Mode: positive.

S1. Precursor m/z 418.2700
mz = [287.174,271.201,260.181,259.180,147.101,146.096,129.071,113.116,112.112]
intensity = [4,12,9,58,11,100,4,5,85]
ann = ["C17H23N2O2+","C14H27N2O3+","","C16H23N2O+","","C10H12N+","C10H9+","","C7H14N+"]
ID: Best ion formula, uncertain: C23H36N3O4+. It comes off at 315 s.

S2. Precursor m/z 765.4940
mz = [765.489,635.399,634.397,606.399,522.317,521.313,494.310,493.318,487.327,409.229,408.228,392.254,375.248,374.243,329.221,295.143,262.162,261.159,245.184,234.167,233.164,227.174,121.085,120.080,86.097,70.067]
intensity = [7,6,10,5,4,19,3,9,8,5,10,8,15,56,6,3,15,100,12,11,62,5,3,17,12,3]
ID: Small ions: 86.097 C5H12N+. No confident formula. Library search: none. It comes off at 321 s.

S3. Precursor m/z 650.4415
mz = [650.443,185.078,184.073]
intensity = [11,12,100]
ann = ["C33H65NO9P+ precursor","","C5H15NO4P+"]
ID: Likely the lipid PS O-27:1 (C33H64NO9P, [M+H]+). It comes off at 462 s.

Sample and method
Source given for the study: food metagenome
Instrument: maXis
Preparation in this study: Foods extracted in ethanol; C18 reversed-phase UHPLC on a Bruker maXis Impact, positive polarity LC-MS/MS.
Extract: ethanol
Dose: 10x dilution
Material: food
Method: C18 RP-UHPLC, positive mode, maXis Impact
Study: FOOD Project - Plate 1
